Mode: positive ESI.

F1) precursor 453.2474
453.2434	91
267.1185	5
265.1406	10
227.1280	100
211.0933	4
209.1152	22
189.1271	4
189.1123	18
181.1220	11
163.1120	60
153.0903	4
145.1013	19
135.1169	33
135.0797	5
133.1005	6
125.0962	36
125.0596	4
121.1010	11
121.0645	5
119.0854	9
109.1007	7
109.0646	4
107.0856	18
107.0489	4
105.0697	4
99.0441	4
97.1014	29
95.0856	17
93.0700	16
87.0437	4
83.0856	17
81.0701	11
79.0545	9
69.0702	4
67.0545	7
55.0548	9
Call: Possibly a dimer of the ion at 227.1280. Candidate ion formulas, none certain: C24H37O8+ (score 0.47, explains 91%). Small ions: 163.1120 C11H15O+, 145.1013 C11H13+, 135.1169 C10H15+, 125.0962 C8H13O+, 97.1014 C7H13+. RT 256 s.

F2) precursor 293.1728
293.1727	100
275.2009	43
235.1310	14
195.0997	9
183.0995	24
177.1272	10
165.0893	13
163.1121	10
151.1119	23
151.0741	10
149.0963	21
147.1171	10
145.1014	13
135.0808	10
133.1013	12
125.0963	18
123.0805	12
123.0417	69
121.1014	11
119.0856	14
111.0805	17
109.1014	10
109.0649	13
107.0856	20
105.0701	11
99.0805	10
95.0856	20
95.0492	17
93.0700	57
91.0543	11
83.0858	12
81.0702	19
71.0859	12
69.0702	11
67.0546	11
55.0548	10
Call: Best ion formula, uncertain: C15H26NaO4+. The call may need more than this one scan. RT 260 s.

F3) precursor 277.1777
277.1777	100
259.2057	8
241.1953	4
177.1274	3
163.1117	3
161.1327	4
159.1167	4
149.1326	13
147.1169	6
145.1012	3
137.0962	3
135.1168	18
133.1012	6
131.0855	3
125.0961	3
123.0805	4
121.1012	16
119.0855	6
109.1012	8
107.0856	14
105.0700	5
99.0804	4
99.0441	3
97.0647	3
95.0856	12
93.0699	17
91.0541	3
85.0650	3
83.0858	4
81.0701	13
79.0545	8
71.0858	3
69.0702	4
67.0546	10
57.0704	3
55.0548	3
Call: Best ion formula, uncertain: C15H26NaO3+. This scan alone may not settle the call. RT 255 s.

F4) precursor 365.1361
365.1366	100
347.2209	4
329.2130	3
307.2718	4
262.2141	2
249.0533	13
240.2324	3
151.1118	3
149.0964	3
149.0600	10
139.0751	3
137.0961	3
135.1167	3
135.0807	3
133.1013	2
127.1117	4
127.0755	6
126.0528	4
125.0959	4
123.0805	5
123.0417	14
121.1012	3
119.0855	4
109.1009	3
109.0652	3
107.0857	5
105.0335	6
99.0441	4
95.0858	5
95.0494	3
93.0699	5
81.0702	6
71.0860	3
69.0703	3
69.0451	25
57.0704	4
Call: Best ion formula, uncertain: C20H22NaO5+. RT 257 s.

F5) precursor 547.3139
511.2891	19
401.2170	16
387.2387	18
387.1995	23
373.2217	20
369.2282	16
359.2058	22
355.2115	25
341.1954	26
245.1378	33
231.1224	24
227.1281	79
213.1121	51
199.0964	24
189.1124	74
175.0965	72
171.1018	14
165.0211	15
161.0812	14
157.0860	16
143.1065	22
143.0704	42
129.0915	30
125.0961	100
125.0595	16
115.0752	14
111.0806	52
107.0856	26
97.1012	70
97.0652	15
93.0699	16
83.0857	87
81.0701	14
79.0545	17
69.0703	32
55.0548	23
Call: Best ion formula, uncertain: C27H47O11+. RT 260 s.

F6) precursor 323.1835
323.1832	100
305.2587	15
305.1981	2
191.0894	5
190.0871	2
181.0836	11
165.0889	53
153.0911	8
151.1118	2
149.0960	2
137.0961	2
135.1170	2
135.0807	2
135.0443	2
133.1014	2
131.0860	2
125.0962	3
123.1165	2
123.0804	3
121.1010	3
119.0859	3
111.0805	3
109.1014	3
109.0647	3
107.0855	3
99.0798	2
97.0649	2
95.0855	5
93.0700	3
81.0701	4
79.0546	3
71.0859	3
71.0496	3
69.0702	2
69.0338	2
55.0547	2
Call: Small ions: 107.0855 C8H11+, 95.0855 C7H11+, 93.0700 C7H9+, 81.0701 C6H9+, 71.0496 C4H7O+. RT 258 s.

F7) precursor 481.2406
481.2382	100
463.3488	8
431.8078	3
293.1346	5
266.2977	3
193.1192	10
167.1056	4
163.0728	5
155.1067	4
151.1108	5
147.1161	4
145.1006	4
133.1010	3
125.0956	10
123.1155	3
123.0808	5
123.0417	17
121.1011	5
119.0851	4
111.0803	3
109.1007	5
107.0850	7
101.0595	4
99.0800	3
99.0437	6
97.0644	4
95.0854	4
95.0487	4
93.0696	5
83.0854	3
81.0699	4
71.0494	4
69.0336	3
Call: Small ions: 123.0808 C8H11O+, 121.1011 C9H13+, 109.1007 C8H13+, 101.0595 C5H9O2+, 93.0696 C7H9+. RT 258 s.

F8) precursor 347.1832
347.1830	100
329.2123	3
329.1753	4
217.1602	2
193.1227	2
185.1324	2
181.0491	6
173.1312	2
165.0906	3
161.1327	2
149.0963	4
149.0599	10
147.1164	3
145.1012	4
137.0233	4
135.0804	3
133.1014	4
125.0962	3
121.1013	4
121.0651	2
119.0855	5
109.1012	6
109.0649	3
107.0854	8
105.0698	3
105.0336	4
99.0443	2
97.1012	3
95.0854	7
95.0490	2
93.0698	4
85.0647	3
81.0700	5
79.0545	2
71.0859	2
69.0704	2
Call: Candidate ion formulas, none certain: C18H28NaO5+ (score 0.38, explains 95%). Small ions: 119.0855 C9H11+, 109.1012 C8H13+, 107.0854 C8H11+, 95.0854 C7H11+, 81.0700 C6H9+. RT 259 s.

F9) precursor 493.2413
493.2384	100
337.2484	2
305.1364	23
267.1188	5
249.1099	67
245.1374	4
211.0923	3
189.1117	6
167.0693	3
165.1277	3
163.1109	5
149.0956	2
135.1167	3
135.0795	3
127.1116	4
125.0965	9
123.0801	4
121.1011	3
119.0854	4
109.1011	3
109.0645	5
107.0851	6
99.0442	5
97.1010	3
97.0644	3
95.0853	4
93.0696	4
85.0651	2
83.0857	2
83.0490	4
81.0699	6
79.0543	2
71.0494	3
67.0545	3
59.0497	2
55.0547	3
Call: Likely formula C24H38O9 ([M+Na]+, ion C24H38NaO9+). RT 256 s.

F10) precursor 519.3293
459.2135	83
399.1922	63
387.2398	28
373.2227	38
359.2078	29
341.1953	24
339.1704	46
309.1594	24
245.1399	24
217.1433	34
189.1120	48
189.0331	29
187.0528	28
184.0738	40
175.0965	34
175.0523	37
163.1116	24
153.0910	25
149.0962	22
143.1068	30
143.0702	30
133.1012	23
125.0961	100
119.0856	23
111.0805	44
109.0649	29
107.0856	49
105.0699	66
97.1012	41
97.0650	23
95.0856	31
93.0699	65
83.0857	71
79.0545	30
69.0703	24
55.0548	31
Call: Small ions: 125.0961 C8H13O+, 107.0856 C8H11+, 105.0699 C8H9+, 93.0699 C7H9+, 83.0857 C6H11+. RT 255 s.

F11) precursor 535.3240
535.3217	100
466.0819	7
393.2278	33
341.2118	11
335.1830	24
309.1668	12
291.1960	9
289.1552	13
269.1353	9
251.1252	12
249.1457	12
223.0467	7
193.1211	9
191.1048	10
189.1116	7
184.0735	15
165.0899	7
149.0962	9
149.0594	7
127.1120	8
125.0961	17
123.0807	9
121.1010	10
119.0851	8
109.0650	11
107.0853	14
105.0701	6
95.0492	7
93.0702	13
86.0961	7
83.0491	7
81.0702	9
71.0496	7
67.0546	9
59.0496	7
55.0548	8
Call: Small ions: 125.0961 C8H13O+, 121.1010 C9H13+, 109.0650 C7H9O+, 107.0853 C8H11+, 93.0702 C7H9+. RT 263 s.

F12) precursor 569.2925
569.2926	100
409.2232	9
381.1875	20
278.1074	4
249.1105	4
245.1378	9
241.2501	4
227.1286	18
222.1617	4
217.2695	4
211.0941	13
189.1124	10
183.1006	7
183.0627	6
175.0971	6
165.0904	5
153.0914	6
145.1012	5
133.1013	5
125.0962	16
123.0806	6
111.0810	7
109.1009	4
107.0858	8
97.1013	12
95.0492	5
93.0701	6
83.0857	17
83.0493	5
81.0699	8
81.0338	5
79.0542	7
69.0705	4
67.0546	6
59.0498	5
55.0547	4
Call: Best ion formula, uncertain: C27H46NaO11+. RT 261 s.

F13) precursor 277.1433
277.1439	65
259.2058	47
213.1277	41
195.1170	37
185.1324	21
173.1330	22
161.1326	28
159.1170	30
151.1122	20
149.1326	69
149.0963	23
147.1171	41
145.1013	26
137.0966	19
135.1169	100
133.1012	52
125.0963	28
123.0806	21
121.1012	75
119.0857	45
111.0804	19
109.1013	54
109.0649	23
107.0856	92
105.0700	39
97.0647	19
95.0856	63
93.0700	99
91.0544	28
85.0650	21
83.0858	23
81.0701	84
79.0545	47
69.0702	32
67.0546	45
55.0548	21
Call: Best ion formula, uncertain: C16H21O4+. RT 252 s.

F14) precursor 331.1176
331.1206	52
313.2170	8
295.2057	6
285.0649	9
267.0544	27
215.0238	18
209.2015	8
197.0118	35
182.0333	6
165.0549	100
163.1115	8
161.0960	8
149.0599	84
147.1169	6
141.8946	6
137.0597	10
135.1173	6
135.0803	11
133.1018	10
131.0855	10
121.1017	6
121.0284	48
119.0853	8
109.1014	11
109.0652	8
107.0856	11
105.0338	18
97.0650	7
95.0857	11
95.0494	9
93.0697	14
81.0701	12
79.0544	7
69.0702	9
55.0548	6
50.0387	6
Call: Best ion formula, uncertain: C18H19O6+. RT 252 s.
Ranked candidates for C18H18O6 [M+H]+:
O=C(OCCOCCOC(=O)c1ccc(O)cc1)c1ccccc1 (in silico), p=0.09
O=C(OCCOCCOC(=O)c1ccccc1O)c1ccccc1 (in silico), p=0.08
other, p=0.83

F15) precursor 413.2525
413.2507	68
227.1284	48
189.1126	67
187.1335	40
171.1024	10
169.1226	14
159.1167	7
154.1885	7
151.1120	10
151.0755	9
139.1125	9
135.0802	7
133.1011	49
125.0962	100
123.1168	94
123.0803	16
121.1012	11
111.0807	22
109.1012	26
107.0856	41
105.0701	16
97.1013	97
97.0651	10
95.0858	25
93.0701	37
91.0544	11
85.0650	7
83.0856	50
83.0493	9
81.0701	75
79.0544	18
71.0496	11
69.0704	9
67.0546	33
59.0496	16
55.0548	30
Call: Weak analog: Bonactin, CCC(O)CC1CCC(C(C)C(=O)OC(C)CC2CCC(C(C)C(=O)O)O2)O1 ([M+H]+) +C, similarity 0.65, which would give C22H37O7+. Candidate ion formulas, none certain: C22H37O7+ (score 0.58, explains 100%). Small ions: 125.0962 C8H13O+, 123.1168 C9H15+, 97.1013 C7H13+, 83.0856 C6H11+, 81.0701 C6H9+. RT 260 s.

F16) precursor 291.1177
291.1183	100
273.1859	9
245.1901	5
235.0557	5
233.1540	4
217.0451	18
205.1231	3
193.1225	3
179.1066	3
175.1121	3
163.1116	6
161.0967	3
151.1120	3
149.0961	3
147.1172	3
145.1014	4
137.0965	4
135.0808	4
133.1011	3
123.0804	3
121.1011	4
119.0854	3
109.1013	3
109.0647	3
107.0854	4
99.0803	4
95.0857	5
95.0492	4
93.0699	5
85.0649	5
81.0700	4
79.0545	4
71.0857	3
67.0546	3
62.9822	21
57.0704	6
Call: Losses from the precursor: C4H8 to 235.0557. Small ions: 163.1116 C11H15O+, 95.0857 C7H11+, 93.0699 C7H9+, 85.0649 C5H9O+, 57.0704 C4H9+. RT 261 s.

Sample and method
Source: Homo sapiens
MS platform: Q Exactive
Study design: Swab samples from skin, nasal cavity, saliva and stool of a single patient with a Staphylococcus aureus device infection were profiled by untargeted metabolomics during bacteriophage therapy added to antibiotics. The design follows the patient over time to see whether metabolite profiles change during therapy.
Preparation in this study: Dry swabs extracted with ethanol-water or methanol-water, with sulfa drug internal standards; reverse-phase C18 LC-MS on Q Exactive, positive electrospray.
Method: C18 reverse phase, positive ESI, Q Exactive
Material: saliva swab
Time: day 6
Clinical group: Staphylococcus aureus device infection
Treatment: bacteriophage therapy with antibiotics
Extract: methanol-water (4:1)
Study: Bacteriophage
